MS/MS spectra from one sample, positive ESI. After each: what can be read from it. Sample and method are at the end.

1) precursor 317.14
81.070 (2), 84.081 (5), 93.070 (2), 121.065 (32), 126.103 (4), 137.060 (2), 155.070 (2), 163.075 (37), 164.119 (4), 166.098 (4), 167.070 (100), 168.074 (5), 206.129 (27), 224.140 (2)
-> Small ions: 121.065 C8H9O+, 84.081 C5H10N+. RT 266 s.

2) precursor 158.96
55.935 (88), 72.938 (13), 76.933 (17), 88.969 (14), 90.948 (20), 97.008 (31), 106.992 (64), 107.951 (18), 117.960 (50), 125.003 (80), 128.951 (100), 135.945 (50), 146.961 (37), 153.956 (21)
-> Reads as inorganic or metal-containing ion. Confidence 0.80. RT 267 s.

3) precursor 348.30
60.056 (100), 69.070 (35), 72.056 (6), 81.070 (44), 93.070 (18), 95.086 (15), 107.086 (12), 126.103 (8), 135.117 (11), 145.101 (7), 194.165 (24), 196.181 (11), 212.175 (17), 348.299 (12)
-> Small ions: 145.101 C11H13+, 135.117 C10H15+, 107.086 C8H11+, 95.086 C7H11+, 93.070 C7H9+, 81.070 C6H9+, 69.070 C5H9+. RT 268 s.

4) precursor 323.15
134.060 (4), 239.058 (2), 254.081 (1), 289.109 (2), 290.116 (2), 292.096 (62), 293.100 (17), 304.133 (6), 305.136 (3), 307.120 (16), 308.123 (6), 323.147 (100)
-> Not annotated. RT 270 s.

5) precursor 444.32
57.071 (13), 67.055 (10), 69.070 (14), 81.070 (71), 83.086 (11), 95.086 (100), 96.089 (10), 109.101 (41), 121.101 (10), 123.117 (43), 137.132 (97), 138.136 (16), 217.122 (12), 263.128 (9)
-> Small ions: 137.132 C10H17+, 123.117 C9H15+, 121.101 C9H13+, 109.101 C8H13+, 95.086 C7H11+, 83.086 C6H11+, 81.070 C6H9+, 69.070 C5H9+, 67.055 C5H7+, 57.071 C4H9+. RT 270 s.

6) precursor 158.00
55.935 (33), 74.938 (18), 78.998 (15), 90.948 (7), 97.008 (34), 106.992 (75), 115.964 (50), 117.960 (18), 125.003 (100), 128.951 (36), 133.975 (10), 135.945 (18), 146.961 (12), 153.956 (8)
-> Reads as inorganic or metal-containing ion. Confidence 0.80. RT 270 s.

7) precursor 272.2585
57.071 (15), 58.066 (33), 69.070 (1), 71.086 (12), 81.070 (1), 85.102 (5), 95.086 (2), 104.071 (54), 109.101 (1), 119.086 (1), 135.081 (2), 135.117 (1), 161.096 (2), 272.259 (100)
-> Small ions: 104.071 C4H10NO2+, 85.102 C6H13+, 71.086 C5H11+, 58.066 C3H8N+, 57.071 C4H9+. RT 271 s.

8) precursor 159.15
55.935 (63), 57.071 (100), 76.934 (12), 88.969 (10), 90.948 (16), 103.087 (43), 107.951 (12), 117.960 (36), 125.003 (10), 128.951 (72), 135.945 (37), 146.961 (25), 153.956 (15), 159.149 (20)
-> Small ions: 103.087 C4H11N2O+, 57.071 C4H9+. RT 271 s.

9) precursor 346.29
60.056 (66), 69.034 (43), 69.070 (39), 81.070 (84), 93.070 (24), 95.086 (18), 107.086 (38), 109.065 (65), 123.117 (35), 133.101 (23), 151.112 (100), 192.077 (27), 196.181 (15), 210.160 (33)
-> Small ions: 133.101 C10H13+, 123.117 C9H15+, 109.065 C7H9O+, 107.086 C8H11+, 95.086 C7H11+, 93.070 C7H9+, 81.070 C6H9+, 69.070 C5H9+, 69.034 C4H5O+. RT 273 s.

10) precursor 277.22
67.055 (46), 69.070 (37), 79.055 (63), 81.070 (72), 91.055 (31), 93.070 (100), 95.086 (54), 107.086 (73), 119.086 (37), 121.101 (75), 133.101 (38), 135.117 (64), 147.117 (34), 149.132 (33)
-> Small ions: 69.070 C5H9+, 67.055 C5H7+. RT 273 s.

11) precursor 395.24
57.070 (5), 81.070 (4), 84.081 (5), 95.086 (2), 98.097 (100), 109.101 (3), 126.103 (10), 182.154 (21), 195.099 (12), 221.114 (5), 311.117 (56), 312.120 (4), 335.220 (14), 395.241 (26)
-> Small ions: 98.097 C6H12N+. RT 273 s.

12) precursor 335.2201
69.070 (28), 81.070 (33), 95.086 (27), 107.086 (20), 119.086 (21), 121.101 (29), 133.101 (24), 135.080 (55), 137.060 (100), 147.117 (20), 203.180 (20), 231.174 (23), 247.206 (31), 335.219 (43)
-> Small ions: 147.117 C11H15+, 135.080 C9H11O+, 133.101 C10H13+, 121.101 C9H13+, 119.086 C9H11+, 107.086 C8H11+, 95.086 C7H11+, 81.070 C6H9+, 69.070 C5H9+. RT 274 s.

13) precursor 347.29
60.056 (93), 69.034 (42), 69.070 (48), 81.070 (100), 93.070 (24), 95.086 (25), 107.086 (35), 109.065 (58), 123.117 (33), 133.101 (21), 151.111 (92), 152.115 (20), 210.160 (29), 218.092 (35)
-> Small ions: 133.101 C10H13+, 123.117 C9H15+, 109.065 C7H9O+, 107.086 C8H11+, 95.086 C7H11+, 93.070 C7H9+, 81.070 C6H9+, 69.070 C5H9+, 69.034 C4H5O+. RT 274 s.

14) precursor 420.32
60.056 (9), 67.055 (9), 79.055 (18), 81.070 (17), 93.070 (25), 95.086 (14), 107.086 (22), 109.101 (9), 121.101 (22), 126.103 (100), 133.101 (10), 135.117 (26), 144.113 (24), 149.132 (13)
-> Small ions: 149.132 C11H17+, 144.113 C6H14N3O+, 135.117 C10H15+, 133.101 C10H13+, 121.101 C9H13+, 109.101 C8H13+, 107.086 C8H11+, 95.086 C7H11+, 93.070 C7H9+, 81.070 C6H9+, 79.055 C6H7+, 67.055 C5H7+. RT 275 s.

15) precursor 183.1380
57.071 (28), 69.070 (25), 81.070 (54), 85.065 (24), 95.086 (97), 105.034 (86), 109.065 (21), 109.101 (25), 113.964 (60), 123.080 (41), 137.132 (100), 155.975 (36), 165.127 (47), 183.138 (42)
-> Small ions: 137.132 C10H17+, 123.080 C8H11O+, 109.101 C8H13+, 109.065 C7H9O+, 95.086 C7H11+, 85.065 C5H9O+, 81.070 C6H9+, 69.070 C5H9+, 57.071 C4H9+. RT 278 s.

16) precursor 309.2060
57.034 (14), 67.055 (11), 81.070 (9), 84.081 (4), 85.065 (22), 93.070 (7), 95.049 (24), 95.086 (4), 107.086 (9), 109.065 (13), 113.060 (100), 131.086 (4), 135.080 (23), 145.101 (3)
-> Small ions: 135.080 C9H11O+, 113.060 C6H9O2+, 109.065 C7H9O+, 107.086 C8H11+, 95.049 C6H7O+, 93.070 C7H9+, 85.065 C5H9O+, 81.070 C6H9+, 67.055 C5H7+, 57.034 C3H5O+. RT 278 s.

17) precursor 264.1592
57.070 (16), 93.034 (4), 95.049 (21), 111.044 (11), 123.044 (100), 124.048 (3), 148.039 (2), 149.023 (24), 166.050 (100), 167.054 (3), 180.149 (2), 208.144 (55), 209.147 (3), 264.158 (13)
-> Small ions: 123.044 C7H7O2+, 111.044 C6H7O2+, 95.049 C6H7O+, 57.070 C4H9+. RT 278 s.

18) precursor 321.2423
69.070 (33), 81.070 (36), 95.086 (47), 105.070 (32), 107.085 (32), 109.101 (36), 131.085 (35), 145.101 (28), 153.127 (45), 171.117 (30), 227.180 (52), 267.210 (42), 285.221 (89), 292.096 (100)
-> Small ions: 131.085 C10H11+, 109.101 C8H13+, 107.085 C8H11+, 105.070 C8H9+, 95.086 C7H11+, 81.070 C6H9+, 69.070 C5H9+. RT 280 s.

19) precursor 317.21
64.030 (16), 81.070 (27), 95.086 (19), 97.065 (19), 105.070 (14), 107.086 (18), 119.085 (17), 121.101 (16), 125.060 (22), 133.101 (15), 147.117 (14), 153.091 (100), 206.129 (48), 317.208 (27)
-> Small ions: 147.117 C11H15+, 133.101 C10H13+, 125.060 C7H9O2+, 121.101 C9H13+, 119.085 C9H11+, 107.086 C8H11+, 105.070 C8H9+, 97.065 C6H9O+, 95.086 C7H11+, 81.070 C6H9+. RT 280 s.

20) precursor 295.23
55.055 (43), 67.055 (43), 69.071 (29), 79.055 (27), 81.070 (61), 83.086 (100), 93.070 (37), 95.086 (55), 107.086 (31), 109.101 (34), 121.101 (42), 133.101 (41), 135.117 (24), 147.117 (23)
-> Small ions: 95.086 C7H11+, 93.070 C7H9+, 83.086 C6H11+, 81.070 C6H9+, 79.055 C6H7+, 69.071 C5H9+, 67.055 C5H7+, 55.055 C4H7+. RT 281 s.

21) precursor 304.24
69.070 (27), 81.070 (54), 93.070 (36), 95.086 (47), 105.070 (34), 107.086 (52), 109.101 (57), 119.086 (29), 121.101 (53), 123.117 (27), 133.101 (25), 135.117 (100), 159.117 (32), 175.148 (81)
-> Small ions: 159.117 C12H15+, 135.117 C10H15+, 133.101 C10H13+, 123.117 C9H15+, 121.101 C9H13+, 119.086 C9H11+, 109.101 C8H13+, 107.086 C8H11+, 105.070 C8H9+, 95.086 C7H11+, 93.070 C7H9+, 81.070 C6H9+, 69.070 C5H9+. RT 282 s.

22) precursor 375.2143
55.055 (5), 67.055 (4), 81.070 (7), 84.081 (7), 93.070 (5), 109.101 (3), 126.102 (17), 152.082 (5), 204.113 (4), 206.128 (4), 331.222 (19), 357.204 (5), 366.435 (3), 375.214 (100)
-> Small ions: 152.082 C7H10N3O+, 93.070 C7H9+, 84.081 C5H10N+, 81.070 C6H9+, 67.055 C5H7+, 55.055 C4H7+. Possible markers: 84.081 (lysine or pipecolate immonium). RT 282 s.

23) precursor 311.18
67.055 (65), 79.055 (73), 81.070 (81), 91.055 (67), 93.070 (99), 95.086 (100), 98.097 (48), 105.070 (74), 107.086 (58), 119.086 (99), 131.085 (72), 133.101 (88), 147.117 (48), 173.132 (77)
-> Small ions: 173.132 C13H17+, 147.117 C11H15+, 133.101 C10H13+, 131.085 C10H11+, 119.086 C9H11+, 107.086 C8H11+, 105.070 C8H9+, 98.097 C6H12N+, 95.086 C7H11+, 93.070 C7H9+, 91.055 C7H7+, 81.070 C6H9+, 79.055 C6H7+, 67.055 C5H7+. Possible markers: 91.055 (benzyl or tropylium). RT 283 s.

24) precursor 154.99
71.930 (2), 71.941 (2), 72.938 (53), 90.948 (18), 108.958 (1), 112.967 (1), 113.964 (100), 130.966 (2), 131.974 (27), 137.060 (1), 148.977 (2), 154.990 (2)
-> Reads as inorganic or metal-containing ion. Confidence 0.80. RT 283 s.

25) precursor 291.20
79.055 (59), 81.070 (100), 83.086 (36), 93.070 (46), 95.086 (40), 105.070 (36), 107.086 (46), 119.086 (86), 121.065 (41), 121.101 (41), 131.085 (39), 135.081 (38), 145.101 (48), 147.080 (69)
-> Small ions: 83.086 C6H11+, 81.070 C6H9+, 79.055 C6H7+. RT 283 s.

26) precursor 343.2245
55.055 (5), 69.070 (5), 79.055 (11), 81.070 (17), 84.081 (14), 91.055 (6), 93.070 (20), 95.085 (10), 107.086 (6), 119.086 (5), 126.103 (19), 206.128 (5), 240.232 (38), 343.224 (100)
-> Small ions: 119.086 C9H11+, 107.086 C8H11+, 95.085 C7H11+, 93.070 C7H9+, 91.055 C7H7+, 84.081 C5H10N+, 81.070 C6H9+, 79.055 C6H7+, 69.070 C5H9+, 55.055 C4H7+. Possible markers: 91.055 (benzyl or tropylium), 84.081 (lysine or pipecolate immonium). RT 285 s.

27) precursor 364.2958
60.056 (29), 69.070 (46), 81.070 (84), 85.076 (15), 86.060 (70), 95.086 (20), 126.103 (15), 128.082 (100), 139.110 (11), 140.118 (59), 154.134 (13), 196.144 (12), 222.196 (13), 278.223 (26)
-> Small ions: 154.134 C8H16N3+, 140.118 C7H14N3+, 128.082 C5H10N3O+, 95.086 C7H11+, 86.060 C4H8NO+, 85.076 C4H9N2+, 81.070 C6H9+, 69.070 C5H9+. RT 286 s.

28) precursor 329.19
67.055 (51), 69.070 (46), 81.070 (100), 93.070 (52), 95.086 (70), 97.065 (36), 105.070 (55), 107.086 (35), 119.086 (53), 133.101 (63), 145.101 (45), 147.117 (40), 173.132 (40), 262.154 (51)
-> Small ions: 147.117 C11H15+, 145.101 C11H13+, 133.101 C10H13+, 119.086 C9H11+, 107.086 C8H11+, 105.070 C8H9+, 97.065 C6H9O+, 95.086 C7H11+, 93.070 C7H9+, 81.070 C6H9+, 69.070 C5H9+, 67.055 C5H7+. RT 288 s.

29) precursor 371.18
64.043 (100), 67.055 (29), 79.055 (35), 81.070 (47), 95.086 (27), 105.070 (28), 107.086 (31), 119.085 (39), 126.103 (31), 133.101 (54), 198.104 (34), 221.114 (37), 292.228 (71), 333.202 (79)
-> Small ions: 133.101 C10H13+, 119.085 C9H11+, 107.086 C8H11+, 105.070 C8H9+, 95.086 C7H11+, 81.070 C6H9+, 79.055 C6H7+, 67.055 C5H7+. RT 288 s.

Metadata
Source: Euphorbiaceae
Mass spectrometer: Q-Exactive Plus
Preparation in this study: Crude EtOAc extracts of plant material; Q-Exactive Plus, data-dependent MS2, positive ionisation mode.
Setting: New Caledonia
Method: Q-Exactive Plus, ddMS2, positive mode
Extract: ethyl acetate
Material: plant crude extract
Title: New Caledonian Euphorbiaceae part1
Repository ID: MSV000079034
